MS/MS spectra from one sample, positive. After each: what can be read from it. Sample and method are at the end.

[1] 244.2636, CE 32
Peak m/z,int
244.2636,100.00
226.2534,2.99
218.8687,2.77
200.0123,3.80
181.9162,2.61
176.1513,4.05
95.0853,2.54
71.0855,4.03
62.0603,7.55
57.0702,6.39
Likely formula C15H33NO ([M+H]+, ion C15H34NO+). Observed at 13.1 min.

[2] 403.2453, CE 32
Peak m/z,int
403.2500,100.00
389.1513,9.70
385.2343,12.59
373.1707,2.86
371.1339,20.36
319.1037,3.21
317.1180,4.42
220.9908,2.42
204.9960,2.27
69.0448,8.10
Precursor loses H2O to 385.2343. By mass alone: 69.0448 C3H5N2+. Observed at 13.0 min.

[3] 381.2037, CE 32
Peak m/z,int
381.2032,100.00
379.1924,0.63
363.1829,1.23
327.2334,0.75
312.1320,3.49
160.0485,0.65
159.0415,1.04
Ion formula probably C22H30NaO4+. Observed at 13.1 min.

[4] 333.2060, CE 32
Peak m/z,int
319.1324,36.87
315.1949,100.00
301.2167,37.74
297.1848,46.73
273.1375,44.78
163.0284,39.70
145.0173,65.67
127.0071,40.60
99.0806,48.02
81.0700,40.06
Composition C20H29O4+; not identified further. Observed at 13.0 min.

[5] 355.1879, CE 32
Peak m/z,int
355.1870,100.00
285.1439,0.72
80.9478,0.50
Ion formula probably C20H28NaO4+. This scan alone may not settle the call. Observed at 13.1 min.

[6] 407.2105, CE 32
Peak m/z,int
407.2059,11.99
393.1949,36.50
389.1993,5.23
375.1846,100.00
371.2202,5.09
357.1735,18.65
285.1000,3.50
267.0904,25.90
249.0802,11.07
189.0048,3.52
Reads as metal adduct ion. Observed at 13.1 min.

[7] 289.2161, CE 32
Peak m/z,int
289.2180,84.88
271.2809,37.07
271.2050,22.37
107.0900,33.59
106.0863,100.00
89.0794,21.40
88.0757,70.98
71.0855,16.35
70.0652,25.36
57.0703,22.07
By mass alone: 88.0757 C4H10NO+, 71.0855 C5H11+, 70.0652 C4H8N+, 57.0703 C4H9+. The spectrum may be mixed. Observed at 13.1 min.

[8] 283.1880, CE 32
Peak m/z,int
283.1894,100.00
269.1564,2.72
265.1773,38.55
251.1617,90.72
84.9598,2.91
Likely formula C14H28O4 ([M+Na]+, ion C14H28NaO4+). Observed at 13.1 min.
Peak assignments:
  283.1894 = C14H28NaO4+ (precursor)
  265.1773 = C14H26NaO3+ loss of H2O
  251.1617 = C13H24NaO3+ loss of CH4O

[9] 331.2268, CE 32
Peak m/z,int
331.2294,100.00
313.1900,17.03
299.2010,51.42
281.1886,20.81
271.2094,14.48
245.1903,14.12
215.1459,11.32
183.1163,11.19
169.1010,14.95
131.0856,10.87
Precursor loses CH4O to 299.2010. By mass alone: 169.1010 C13H13+, 131.0856 C10H11+. The spectrum may be mixed. Observed at 13.1 min.

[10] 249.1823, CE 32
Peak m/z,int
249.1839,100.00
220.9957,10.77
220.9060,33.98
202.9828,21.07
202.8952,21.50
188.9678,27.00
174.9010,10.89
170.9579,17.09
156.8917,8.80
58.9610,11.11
Reads as inorganic or metal-containing ion. The spectrum may be mixed. Observed at 13.1 min.

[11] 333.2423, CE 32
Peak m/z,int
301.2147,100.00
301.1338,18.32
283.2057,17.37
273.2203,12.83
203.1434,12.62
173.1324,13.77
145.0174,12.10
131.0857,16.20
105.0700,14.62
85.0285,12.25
Composition C21H33O3+; not identified further. The spectrum may be mixed. Observed at 13.1 min.

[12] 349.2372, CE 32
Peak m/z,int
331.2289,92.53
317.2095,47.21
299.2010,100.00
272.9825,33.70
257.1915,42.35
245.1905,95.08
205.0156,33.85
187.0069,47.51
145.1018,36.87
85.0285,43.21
[M+H-H2O]+ of C21H34O5; a weak lead is Prostaglandin E2 methyl ester, CCCCCC(O)C=CC1C(O)CC(=O)C1CC=CCCCC(=O)OC or something close to it. Observed at 13.1 min.
Ranked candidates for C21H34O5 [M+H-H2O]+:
  Prostaglandin E2 methyl ester, CCCCCC(O)C=CC1C(O)CC(=O)C1CC=CCCCC(=O)OC 0.34
  CCCCCC(O)C=CC1C(O)CC2OC(=CCCCC(=O)OC)CC21 0.04
  none of these 0.62
Peak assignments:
  299.2010 = C20H27O2+ loss of CH6O2
  245.1905 = C17H25O+ loss of C4H8O3
  145.1018 = C11H13+
  85.0285 = C4H5O2+

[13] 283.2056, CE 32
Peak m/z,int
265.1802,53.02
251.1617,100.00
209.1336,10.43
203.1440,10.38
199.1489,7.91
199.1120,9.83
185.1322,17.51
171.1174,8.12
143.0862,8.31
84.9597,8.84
By mass alone: 171.1174 C13H15+, 143.0862 C11H11+. Observed at 13.0 min.

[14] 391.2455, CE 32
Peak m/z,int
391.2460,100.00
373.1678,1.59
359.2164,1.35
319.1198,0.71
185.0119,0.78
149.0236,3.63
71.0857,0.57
Ion formula probably C21H36NaO5+. This ion alone may not settle the call. Observed at 13.0 min.

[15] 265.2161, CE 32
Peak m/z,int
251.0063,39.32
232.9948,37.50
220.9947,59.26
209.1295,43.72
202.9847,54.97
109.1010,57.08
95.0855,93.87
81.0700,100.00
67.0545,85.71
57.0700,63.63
Ion formula probably C17H29O2+. The call may need more than this one scan. The spectrum may be mixed. Observed at 13.0 min.
Peak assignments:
  109.1010 = C8H13+ loss of C9H16O2
  95.0855 = C7H11+ loss of C10H18O2
  81.0700 = C6H9+ loss of C11H20O2
  67.0545 = C5H7+ loss of C12H22O2
  57.0700 = C4H9+

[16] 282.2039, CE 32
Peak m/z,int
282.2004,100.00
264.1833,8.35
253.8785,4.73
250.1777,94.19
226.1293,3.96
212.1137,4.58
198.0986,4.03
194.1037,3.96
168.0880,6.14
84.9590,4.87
Precursor loses CH4O to 250.1777. By mass alone: 168.0880 C6H10N5O+. The spectrum may be mixed. Observed at 13.0 min.

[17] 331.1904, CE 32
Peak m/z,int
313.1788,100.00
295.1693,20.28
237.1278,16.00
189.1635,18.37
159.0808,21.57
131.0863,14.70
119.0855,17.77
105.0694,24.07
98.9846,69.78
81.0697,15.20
By mass alone: 119.0855 C9H11+, 105.0694 C8H9+, 81.0697 C6H9+. The spectrum may be mixed. Observed at 13.0 min.

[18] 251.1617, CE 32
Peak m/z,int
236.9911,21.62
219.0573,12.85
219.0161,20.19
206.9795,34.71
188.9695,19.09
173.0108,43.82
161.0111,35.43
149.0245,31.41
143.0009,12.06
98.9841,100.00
No confident match or formula. Observed at 13.1 min.

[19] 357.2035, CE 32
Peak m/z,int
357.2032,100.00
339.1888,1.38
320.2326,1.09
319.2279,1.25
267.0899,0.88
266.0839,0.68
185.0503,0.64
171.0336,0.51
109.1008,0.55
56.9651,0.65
Ion formula probably C20H30NaO4+. This scan alone may not settle the call. Observed at 13.1 min.

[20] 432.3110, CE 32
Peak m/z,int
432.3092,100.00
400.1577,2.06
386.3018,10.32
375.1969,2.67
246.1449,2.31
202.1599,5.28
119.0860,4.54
Likely formula C26H41NO4 ([M+H]+, ion C26H42NO4+). Observed at 13.1 min.

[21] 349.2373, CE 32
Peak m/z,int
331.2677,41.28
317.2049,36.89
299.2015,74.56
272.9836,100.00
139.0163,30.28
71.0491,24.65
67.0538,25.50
Composition C21H33O4+; not identified further. This scan alone may not settle the call. The spectrum may be mixed. Observed at 13.0 min.

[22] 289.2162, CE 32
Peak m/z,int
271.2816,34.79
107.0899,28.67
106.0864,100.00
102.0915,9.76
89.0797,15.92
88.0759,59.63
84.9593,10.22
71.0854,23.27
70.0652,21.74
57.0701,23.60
By mass alone: 88.0759 C4H10NO+, 71.0854 C5H11+, 70.0652 C4H8N+, 57.0701 C4H9+. The spectrum may be mixed. Observed at 13.0 min.

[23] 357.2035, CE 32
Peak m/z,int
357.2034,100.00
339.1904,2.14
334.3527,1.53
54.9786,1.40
Composition C20H30NaO4+; not identified further. This ion alone may not settle the call. Observed at 13.0 min.

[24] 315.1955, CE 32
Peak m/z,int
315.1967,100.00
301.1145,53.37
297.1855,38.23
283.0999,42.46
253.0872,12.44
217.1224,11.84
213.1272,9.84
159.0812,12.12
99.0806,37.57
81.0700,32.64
Ion formula probably C20H27O3+. Possibly formed in the source. Observed at 13.1 min.
Peak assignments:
  315.1967 = C20H27O3+ (precursor)
  297.1855 = C20H25O2+ loss of H2O
  217.1224 = C14H17O2+ loss of C6H10O
  213.1272 = C15H17O+ loss of C5H10O2
  159.0812 = C11H11O+ loss of C9H16O2
  99.0806 = C6H11O+
  81.0700 = C6H9+

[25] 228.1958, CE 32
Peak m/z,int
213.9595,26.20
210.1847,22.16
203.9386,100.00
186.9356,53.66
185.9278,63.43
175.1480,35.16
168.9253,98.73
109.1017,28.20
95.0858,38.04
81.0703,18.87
Composition C13H26NO2+; not identified further. Some main peaks are unassigned, so the spectrum may be mixed. The spectrum may be mixed. Observed at 13.0 min.

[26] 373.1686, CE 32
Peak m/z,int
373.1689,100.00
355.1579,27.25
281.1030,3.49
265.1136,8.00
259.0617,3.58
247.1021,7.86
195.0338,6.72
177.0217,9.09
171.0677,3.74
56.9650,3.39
Reads as calcium adduct ion (CaC17H32NO3Cl+). Observed at 13.0 min.

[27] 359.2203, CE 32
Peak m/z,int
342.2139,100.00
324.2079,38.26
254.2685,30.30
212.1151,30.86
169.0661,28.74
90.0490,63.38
Composition C20H32NaO4+; not identified further. This ion alone may not settle the call. Observed at 13.1 min.

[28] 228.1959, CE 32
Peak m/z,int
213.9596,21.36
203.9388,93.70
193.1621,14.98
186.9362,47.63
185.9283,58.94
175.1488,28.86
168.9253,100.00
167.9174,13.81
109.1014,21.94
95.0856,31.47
Ion formula probably C13H26NO2+. This ion alone may not settle the call. Some main peaks are unassigned, so the spectrum may be mixed. The spectrum may be mixed. Observed at 13.0 min.

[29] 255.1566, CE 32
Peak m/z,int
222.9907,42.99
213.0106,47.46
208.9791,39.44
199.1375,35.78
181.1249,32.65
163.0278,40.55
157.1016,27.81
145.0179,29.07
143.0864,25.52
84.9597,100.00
No annotation. The spectrum may be mixed. Observed at 13.0 min.

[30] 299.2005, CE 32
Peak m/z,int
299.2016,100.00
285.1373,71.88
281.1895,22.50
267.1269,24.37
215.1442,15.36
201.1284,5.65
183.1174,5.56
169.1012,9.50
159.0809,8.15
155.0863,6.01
Ion formula probably C20H27O2+. Observed at 13.1 min.

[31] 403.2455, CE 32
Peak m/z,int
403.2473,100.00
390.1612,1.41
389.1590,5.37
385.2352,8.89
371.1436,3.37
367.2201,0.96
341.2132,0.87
[M+Na]+ of C22H36O5; best candidate, uncertain: Limaprost, CCCCC(C)CC(O)C=CC1C(O)CC(=O)C1CCCCC=CC(=O)O. Observed at 13.1 min.

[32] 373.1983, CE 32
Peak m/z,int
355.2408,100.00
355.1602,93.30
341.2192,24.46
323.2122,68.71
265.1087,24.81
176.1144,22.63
Ion formula probably C20H30NaO5+. This ion alone may not settle the call. The spectrum may be mixed. Observed at 13.1 min.

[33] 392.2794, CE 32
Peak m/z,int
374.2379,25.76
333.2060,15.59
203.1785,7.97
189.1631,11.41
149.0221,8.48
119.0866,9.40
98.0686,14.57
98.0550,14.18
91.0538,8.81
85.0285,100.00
Ion formula probably C23H38NO4+. The spectrum may be mixed. Observed at 13.0 min.
Peak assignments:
  333.2060 = C20H29O4+ loss of C3H9N
  189.1631 = C14H21+
  119.0866 = C9H11+
  91.0538 = C7H7+
  85.0285 = C4H5O2+

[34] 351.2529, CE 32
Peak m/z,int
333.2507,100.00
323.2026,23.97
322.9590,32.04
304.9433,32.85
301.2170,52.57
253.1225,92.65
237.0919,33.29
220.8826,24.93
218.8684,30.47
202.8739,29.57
Composition C21H35O4+; not identified further. This scan alone may not settle the call. Some main peaks are unassigned, so the spectrum may be mixed. The spectrum may be mixed. Observed at 13.0 min.

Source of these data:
Sample origin: Homo sapiens
Mass spectrometer: Thermo Q Exactive HF-X Orbitrap
Preparation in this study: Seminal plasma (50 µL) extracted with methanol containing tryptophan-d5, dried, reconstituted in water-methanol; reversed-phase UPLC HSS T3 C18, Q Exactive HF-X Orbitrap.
Birth outcome: Not-live birth
Material: seminal plasma
Clinical group: low semen quality
Run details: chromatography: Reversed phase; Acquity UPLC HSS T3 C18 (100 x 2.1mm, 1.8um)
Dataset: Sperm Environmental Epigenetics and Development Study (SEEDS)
